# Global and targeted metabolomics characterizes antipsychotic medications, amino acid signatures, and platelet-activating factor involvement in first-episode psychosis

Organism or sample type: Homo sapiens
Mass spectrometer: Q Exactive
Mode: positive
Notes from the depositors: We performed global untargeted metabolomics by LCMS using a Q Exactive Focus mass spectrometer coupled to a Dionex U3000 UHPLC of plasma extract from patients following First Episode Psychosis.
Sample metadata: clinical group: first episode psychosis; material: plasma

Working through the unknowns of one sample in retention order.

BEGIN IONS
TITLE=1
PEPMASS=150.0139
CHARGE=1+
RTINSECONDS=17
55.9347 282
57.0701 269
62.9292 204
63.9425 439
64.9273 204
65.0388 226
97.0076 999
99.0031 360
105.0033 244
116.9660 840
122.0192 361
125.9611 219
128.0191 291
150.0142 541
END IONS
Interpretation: Losses from the precursor: CO to 122.0192.

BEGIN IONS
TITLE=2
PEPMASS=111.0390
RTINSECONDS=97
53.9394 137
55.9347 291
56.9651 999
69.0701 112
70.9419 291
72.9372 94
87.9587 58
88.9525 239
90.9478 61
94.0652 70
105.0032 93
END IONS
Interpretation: No annotation.

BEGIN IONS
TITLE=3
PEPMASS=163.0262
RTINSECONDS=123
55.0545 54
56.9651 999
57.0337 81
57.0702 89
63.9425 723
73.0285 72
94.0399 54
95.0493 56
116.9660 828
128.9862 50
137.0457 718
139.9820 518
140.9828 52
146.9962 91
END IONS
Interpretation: Fragments with one fitting formula: 73.0285 C3H5O2+, 57.0337 C3H5O+, 55.0545 C4H7+.

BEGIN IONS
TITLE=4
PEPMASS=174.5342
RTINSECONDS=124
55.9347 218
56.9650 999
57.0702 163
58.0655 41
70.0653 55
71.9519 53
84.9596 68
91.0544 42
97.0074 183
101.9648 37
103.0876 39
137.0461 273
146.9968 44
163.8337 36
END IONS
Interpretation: No annotation.

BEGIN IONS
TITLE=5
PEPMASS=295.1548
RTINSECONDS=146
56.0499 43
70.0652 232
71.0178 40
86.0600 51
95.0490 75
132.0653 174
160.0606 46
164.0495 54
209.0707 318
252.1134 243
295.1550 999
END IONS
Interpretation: Main product ions: 252.1134 C15H14N3O+, 209.0707 C13H9N2O+, 95.0490 C6H7O+, 70.0652 C4H8N+. C17H19N4O+; most likely C17H18N4O as [M+H]+. No structure assigned.
Chance of each structure for C17H18N4O [M+H]+: 6-piperazin-1-yl-11H-benzo[b][1,4]benzodiazepin-3-ol, Oc1ccc2c(c1)N=C(N1CCNCC1)c1ccccc1N2 (0.28) | 6-piperazin-1-yl-11H-benzo[b][1,4]benzodiazepin-8-ol, Oc1ccc2c(c1)C(N1CCNCC1)=Nc1ccccc1N2 (0.09) | O=C1CC=CC2=C1C(N1CCNCC1)=Nc1ccccc1N2 (0.07) | 6-piperazin-1-yl-11H-benzo[b][1,4]benzodiazepin-2-ol, Oc1ccc2c(c1)Nc1ccccc1C(N1CCNCC1)=N2 (in silico) (0.04) | not listed (0.52)

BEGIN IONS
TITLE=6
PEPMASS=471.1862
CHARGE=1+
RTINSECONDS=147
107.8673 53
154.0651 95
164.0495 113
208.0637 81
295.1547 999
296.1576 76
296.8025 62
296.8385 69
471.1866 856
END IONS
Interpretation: Candidate ion formulas, none certain: C23H27N4O7+ 0.13. Losses from the precursor: C6H8O6 to 295.1547.

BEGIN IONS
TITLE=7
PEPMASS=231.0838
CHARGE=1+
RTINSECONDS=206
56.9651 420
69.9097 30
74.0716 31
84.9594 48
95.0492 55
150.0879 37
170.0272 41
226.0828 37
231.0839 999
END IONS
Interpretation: Fragments with one fitting formula: 95.0492 C6H7O+, 74.0716 C2H8N3+.

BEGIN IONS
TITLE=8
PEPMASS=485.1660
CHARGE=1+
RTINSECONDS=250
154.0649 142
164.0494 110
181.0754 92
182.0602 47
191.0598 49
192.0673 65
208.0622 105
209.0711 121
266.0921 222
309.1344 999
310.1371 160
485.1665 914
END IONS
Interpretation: Candidate ion formulas, none certain: C23H25N4O8+ 0.17. Losses from the precursor: C6H8O6 to 309.1344.

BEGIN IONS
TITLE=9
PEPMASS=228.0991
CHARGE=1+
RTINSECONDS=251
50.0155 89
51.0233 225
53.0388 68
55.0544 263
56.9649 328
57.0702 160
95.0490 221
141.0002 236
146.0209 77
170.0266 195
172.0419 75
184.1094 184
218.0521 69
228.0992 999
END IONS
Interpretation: The ion is C12H15NNaO2+. This ion alone may not settle the call.

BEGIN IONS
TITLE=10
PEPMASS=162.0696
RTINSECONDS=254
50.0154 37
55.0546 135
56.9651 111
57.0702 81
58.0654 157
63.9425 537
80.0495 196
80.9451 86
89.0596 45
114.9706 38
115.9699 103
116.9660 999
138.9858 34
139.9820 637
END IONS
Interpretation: Fragments with one fitting formula: 58.0654 C3H8N+, 57.0702 C4H9+, 55.0546 C4H7+.

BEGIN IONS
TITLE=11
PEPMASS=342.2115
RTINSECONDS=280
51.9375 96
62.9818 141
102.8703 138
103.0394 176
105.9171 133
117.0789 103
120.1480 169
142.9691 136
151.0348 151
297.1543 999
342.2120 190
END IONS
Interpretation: Candidate ion formulas, none certain: C14H32NO8+ 0.22. Losses from the precursor: C2H7N to 297.1543. Fragments with one fitting formula: 103.0394 C4H7O3+.

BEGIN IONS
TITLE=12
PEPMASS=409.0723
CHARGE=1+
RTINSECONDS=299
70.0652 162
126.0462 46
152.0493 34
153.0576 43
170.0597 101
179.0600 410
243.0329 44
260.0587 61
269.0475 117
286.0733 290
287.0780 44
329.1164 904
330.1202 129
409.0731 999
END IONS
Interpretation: Peaks explained: 329.1164 C17H18ClN4O+, 286.0733 C15H13ClN3O+, 260.0587 C13H11ClN3O+, 70.0652 C4H8N+. [M+H]+ of C17H17ClN4O4S; a weak lead is O=S(=O)(O)Oc1cc2c(cc1Cl)N=C(N1CCNCC1)c1ccccc1N2 or something close to it.
Chance of each structure for C17H17ClN4O4S [M+H]+: O=S(=O)(O)Oc1cc2c(cc1Cl)N=C(N1CCNCC1)c1ccccc1N2 (0.31) | O=S(=O)(O)Oc1c(Cl)ccc2c1N=C(N1CCNCC1)c1ccccc1N2 (0.12) | O=S(=O)(O)Oc1ccc2c(c1)N=C(N1CCNCC1)c1cc(Cl)ccc1N2 (in silico) (0.03) | not listed (0.54)

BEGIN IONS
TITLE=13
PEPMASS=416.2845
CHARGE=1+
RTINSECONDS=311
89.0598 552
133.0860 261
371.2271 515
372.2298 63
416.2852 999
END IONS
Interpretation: Assigned ions: 371.2271 C16H35O9+, 133.0860 C6H13O3+, 89.0598 C4H9O2+. C18H42NO9+; most likely C18H38O9 as [M+NH4]+. No structure assigned.
Chance of each structure for C18H38O9 [M+NH4]+: OCCOCCOCCOCCCCOCCOCCOCCOCCO (0.30) | OCCOCCOCCOCCCOCCCOCCOCCOCCO (0.18) | not listed (0.52)

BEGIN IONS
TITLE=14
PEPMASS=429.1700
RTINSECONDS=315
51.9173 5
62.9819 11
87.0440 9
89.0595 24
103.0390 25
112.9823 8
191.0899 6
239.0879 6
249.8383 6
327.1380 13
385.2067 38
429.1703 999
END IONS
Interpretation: Fragments with one fitting formula: 103.0390 C4H7O3+, 89.0595 C4H9O2+, 87.0440 C4H7O2+. Commonly read as 89.0595 (polyethylene glycol unit), though other structures fit.

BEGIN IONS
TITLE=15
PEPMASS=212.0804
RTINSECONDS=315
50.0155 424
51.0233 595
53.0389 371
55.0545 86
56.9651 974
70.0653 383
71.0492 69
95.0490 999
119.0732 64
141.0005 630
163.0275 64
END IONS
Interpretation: Fragments with one fitting formula: 95.0490 C6H7O+, 70.0653 C4H8N+, 51.0233 C4H3+. Commonly read as 70.0653 (proline immonium), though other structures fit.

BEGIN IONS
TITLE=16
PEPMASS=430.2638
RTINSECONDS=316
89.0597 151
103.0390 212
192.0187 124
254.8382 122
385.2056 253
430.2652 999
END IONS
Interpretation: C18H40NO10+; most likely C18H36O10 as [M+NH4]+. No structure assigned. A better scan would help confirm this.
Chance of each structure for C18H36O10 [M+NH4]+: CCOC(=O)COCCOCCOCCOCCOCCOCCOCCO (0.28) | COC(=O)CCOCCOCCOCCOCCOCCOCCOCCO (0.11) | not listed (0.61)

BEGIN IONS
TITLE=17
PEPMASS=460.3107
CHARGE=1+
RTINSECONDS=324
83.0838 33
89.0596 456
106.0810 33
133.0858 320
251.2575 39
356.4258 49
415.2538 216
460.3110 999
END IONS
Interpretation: Assigned ions: 415.2538 C18H39O10+, 133.0858 C6H13O3+, 89.0596 C4H9O2+. Tentatively PEG-10EO, CCOCCOCCOCCOCCOCCOCCOCCOCCOCCO (C20H42O10, [M+NH4]+).
Chance of each structure for C20H42O10 [M+NH4]+: PEG-10EO, CCOCCOCCOCCOCCOCCOCCOCCOCCOCCO (0.51) | not listed (0.49)

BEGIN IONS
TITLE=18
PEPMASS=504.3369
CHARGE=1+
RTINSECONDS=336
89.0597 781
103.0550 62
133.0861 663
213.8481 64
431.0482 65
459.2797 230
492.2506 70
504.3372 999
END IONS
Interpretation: Assigned ions: 459.2797 C20H43O11+, 133.0861 C6H13O3+, 103.0550 C8H7+, 89.0597 C4H9O2+. Tentatively CCOCCOCCOCCOCCOCCOCCOCCOCCOCCOCCO (C22H46O11, [M+NH4]+).
Chance of each structure for C22H46O11 [M+NH4]+: CCOCCOCCOCCOCCOCCOCCOCCOCCOCCOCCO (0.61) | OCCOCCOCCOCCOCCCCOCCOCCOCCOCCOCCO (0.03) | not listed (0.36)

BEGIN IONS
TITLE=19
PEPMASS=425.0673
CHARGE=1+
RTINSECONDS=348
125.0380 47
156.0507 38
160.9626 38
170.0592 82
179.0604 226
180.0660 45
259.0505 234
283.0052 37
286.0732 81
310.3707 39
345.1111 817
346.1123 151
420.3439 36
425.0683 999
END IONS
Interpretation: Candidate ion formulas, none certain: C14H21N2O9S2+ 0.82. The first would be C14H20N2O9S2 as [M+H]+. Assuming C14H21N2O9S2+: fragments: 345.1111 C14H21N2O6S+, 286.0732 C12H16NO5S+, 179.0604 C12H7N2+, 170.0592 C11H8NO+. Losses from the precursor: SO3 to 345.1111.

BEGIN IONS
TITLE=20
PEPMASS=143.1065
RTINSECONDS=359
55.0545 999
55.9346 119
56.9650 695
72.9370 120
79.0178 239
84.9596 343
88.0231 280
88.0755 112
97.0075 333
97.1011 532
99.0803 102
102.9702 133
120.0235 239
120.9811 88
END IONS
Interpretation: Assigned ions: 99.0803 C6H11O+, 97.1011 C7H13+, 55.0545 C4H7+. C8H15O2+; most likely C8H14O2 as [M+H]+. No structure assigned. Some main peaks are unassigned, so the spectrum may be mixed.

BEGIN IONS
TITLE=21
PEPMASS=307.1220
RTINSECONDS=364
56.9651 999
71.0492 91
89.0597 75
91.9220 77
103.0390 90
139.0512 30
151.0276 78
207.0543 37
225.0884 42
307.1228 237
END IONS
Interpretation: Fragments with one fitting formula: 103.0390 C4H7O3+, 89.0597 C4H9O2+, 71.0492 C4H7O+.

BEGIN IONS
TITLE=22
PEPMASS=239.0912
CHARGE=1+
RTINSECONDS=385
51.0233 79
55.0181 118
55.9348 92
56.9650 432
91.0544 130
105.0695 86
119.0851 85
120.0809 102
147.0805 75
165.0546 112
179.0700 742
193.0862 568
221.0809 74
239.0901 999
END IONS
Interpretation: Losses from the precursor: H2O to 221.0809, CH2O2 to 193.0862, C2H4O2 to 179.0700. Fragments with one fitting formula: 120.0809 C8H10N+, 91.0544 C7H7+, 55.0181 C3H3O+. Commonly read as 91.0544 (benzyl or tropylium), though other structures fit.

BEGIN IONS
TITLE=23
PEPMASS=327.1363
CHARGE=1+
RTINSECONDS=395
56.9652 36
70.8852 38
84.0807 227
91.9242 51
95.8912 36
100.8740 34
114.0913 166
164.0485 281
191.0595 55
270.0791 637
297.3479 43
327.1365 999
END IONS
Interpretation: Fragments: 270.0791 C15H13ClN3+, 191.0595 C13H7N2+, 84.0807 C5H10N+. Tentatively Clozapine, CN1CCN(C2=Nc3cc(Cl)ccc3Nc3ccccc32)CC1 (C18H19ClN4, [M+H]+).
Chance of each structure for C18H19ClN4 [M+H]+: Clozapine, CN1CCN(C2=Nc3cc(Cl)ccc3Nc3ccccc32)CC1 (0.62) | CN1CCN(C2=Nc3ccccc3Nc3ccc(Cl)cc32)CC1 (0.04) | not listed (0.34)

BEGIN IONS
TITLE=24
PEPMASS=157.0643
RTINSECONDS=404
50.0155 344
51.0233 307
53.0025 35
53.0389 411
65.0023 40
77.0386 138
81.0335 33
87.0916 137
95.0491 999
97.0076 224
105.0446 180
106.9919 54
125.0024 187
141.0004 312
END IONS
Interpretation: Candidate ion formulas, none certain: C11H9O+ 0.95. Assuming C11H9O+: main product ions: 77.0386 C6H5+, 53.0389 C4H5+, 51.0233 C4H3+.

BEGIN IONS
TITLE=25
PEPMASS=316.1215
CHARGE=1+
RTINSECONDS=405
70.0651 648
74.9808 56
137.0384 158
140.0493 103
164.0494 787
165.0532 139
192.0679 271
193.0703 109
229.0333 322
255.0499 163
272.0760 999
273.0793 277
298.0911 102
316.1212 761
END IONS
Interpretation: Fragments with one fitting formula: 70.0651 C4H8N+. Commonly read as 70.0651 (proline immonium), though other structures fit.

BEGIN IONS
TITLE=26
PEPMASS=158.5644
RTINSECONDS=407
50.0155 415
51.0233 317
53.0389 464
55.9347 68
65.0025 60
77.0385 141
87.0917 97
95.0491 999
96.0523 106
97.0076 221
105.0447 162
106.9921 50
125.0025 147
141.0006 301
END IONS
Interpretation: Not annotated.

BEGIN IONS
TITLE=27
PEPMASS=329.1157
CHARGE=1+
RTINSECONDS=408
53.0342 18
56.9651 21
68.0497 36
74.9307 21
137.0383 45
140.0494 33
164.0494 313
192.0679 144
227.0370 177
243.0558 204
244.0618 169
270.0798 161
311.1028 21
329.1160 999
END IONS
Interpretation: Fragments: 270.0798 C15H13ClN3+, 227.0370 C13H8ClN2+. C17H18ClN4O+; most likely C17H17ClN4O as [M+H]+. No structure assigned.

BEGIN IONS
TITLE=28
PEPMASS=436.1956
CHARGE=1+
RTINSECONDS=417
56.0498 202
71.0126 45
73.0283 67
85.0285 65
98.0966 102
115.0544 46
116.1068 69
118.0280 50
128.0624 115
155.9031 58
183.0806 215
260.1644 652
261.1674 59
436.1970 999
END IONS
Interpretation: Main product ions: 260.1644 C16H22NO2+, 183.0806 C13H11O+. [M+H]+ of C22H29NO8; a weak lead is Propranolol glucuronide, CC(C)NCC(COc1cccc2ccccc12)OC1OC(C(=O)O)C(O)C(O)C1O or something close to it.
Chance of each structure for C22H29NO8 [M+H]+: Propranolol glucuronide, CC(C)NCC(COc1cccc2ccccc12)OC1OC(C(=O)O)C(O)C(O)C1O (0.69) | CC(C)N(CC(O)COc1cccc2ccccc12)C1OC(C(=O)O)C(O)C(O)C1O (in silico) (0.03) | not listed (0.28)

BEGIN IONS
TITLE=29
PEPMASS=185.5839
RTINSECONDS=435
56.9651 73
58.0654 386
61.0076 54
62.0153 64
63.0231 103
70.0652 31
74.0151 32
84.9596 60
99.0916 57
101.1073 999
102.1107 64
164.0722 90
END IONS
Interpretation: Unassigned.
